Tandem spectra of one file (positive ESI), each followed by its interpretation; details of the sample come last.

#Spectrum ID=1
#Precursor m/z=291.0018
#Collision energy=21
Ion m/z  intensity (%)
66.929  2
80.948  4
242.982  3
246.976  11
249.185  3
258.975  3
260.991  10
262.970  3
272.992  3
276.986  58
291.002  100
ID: Reads as inorganic or metal-containing ion. Estimated probability 0.80. Retention 2.0 min.

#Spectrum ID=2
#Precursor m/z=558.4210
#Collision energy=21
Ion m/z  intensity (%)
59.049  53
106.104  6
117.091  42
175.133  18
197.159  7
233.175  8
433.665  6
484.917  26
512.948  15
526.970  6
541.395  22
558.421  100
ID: Likely PPG (9), CC(O)COC(C)COC(C)COC(C)COC(C)COC(C)COC(C)COC(C)COC(C)CO (C27H56O10, [M+NH4]+). Class: Organooxygen compounds. Estimated probability 0.83. Retention 2.0 min.
Ranked candidates for C27H56O10 [M+NH4]+: 0.83 PPG (9), CC(O)COC(C)COC(C)COC(C)COC(C)COC(C)COC(C)COC(C)COC(C)CO; 0.17 none of these
Annotated peaks: 59.049 C3H7O+; 117.091 C6H13O2+; 175.133 C9H19O3+; 233.175 C12H25O4+; 541.395 C27H57O10+ loss of NH3; 558.421 C27H60NO10+ precursor

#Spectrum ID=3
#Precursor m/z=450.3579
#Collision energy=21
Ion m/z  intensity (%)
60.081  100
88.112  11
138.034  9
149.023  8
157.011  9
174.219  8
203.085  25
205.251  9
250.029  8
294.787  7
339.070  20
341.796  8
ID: Ion formula probably C27H48NO4+. Estimated probability 0.67. Retention 2.0 min.
Annotated peaks: 60.081 C3H10N+; 88.112 C5H14N+; 149.023 C8H5O3+

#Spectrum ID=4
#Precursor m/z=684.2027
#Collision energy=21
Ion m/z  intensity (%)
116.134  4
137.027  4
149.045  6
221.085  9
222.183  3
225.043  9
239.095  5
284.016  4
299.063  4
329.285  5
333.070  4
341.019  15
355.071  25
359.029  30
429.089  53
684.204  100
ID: Reads as siloxane background ion. Estimated probability 0.95. Retention 2.0 min.

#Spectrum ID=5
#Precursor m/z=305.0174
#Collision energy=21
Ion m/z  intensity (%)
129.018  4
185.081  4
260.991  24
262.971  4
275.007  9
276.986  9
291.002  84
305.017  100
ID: Reads as metal adduct ion. Estimated probability 0.82. Retention 2.0 min.

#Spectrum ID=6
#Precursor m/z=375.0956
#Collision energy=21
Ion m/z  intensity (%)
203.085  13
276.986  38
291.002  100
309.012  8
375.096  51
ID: Tentative formulas, best first: C20H24BrO2+ 0.23. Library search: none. Retention 2.0 min.

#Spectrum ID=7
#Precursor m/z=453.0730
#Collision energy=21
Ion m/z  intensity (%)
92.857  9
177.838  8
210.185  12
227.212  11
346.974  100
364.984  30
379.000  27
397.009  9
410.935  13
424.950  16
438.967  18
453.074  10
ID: Reads as inorganic or metal-containing ion. Estimated probability 0.80. Retention 2.0 min.

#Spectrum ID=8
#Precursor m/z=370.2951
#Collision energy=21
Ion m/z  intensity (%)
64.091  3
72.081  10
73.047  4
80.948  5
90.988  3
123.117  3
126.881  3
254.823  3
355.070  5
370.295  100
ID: Ion formula probably C21H40NO4+. Retention 2.0 min.

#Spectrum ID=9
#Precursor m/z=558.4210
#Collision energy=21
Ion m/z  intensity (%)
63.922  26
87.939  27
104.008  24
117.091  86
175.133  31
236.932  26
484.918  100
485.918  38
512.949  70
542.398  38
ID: Ion formula C27H60NO10+; adduct and structure open. Much of the strong signal is not assigned to this ion. Retention 2.0 min.

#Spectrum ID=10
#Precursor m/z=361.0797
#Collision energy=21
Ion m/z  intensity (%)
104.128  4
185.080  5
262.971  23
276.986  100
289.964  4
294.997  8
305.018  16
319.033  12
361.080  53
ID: Reads as metal adduct ion. Estimated probability 0.65. Retention 2.0 min.

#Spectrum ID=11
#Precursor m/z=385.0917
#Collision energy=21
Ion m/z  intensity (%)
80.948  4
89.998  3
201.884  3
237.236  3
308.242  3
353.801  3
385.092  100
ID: Ion formula probably C20H17O8+. This scan alone may not settle the call. Retention 2.0 min.

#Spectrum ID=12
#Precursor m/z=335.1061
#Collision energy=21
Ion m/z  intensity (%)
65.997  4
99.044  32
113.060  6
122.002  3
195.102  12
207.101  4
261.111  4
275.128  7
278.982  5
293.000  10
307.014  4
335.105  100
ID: Tentatively Penicillin G, CC1(C)SC2C(NC(=O)Cc3ccccc3)C(=O)N2C1C(=O)O or a related isomer (C16H18N2O4S, [M+H]+). This scan alone may not settle the call. Estimated probability 0.67. The spectrum may be mixed. Retention 2.1 min.
Ranked candidates for C16H18N2O4S [M+H]+: 0.67 Penicillin G, CC1(C)SC2C(NC(=O)Cc3ccccc3)C(=O)N2C1C(=O)O; 0.06 benzylpenillic acid, CC1(C)SC2C(C(=O)O)N=C(Cc3ccccc3)N2C1C(=O)O; 0.05 benzylpenicillenic acid, CC(C)(S)C(NC=C1N=C(Cc2ccccc2)OC1=O)C(=O)O; 0.03 CC1(C)SC(C2N=C(Cc3ccccc3)OC2=O)NC1C(=O)O; 0.19 none of these
Annotated peaks: 65.997 C3NO+; 99.044 C5H7O2+; 113.060 C6H9O2+; 195.102 C11H15O3+ loss of C5H4N2OS; 207.101 C12H15O3+ loss of C4H4N2OS; 261.111 C15H17O4+ loss of CH2N2S; 275.128 C16H19O4+ loss of N2S; 335.105 C16H19N2O4S+ precursor

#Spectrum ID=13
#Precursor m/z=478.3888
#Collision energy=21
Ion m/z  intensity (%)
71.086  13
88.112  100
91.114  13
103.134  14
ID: Ion formula probably C29H52NO4+. Class: Steroids and steroid derivatives. Estimated probability 0.89. Retention 2.1 min.
Annotated peaks: 71.086 C5H11+; 88.112 C5H14N+

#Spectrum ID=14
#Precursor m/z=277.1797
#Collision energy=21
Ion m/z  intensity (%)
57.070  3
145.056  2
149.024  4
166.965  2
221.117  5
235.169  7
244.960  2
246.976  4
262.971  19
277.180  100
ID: Precursor loses C2H2O to 235.169. No formula scored well. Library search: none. The spectrum may be mixed. Retention 2.1 min.

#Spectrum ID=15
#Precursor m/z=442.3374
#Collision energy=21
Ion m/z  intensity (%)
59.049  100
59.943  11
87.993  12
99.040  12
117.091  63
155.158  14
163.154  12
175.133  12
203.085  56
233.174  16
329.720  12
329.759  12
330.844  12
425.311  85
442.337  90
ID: Tentatively PPG (7), CC(O)COC(C)COC(C)COC(C)COC(C)COC(C)COC(C)CO (C21H44O8, [M+NH4]+). Estimated probability 0.57. Retention 2.1 min.
Ranked candidates for C21H44O8 [M+NH4]+: 0.57 PPG (7), CC(O)COC(C)COC(C)COC(C)COC(C)COC(C)COC(C)CO; 0.04 OCCCOCCCOCCCOCCCOCCCOCCCOCCCO; 0.39 none of these
Annotated peaks: 59.049 C3H7O+; 117.091 C6H13O2+; 175.133 C9H19O3+; 233.174 C12H25O4+; 425.311 C21H45O8+ loss of NH3; 442.337 C21H48NO8+ precursor

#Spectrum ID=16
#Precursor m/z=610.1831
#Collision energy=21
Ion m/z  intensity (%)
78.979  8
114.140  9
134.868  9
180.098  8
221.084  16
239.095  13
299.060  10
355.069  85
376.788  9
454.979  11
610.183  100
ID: Reads as siloxane background ion. This scan alone may not settle the call. Estimated probability 0.93. Retention 2.1 min.

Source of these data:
Species: Homo sapiens; human cytomegalovirus
Mass spectrometer: Thermo Orbitrap Exploris 240
Preparation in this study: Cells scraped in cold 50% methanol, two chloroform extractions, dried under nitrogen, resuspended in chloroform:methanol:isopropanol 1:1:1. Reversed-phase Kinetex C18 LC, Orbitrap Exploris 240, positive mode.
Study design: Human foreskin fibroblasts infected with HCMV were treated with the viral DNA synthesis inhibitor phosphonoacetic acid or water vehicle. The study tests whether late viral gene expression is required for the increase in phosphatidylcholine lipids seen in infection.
Treatment: HCMV infection with vehicle (water)
Strain: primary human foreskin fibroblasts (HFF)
Material: cultured primary fibroblast cells
Time: 72 hours post infection
Method: positive mode, reversed phase C18
Study: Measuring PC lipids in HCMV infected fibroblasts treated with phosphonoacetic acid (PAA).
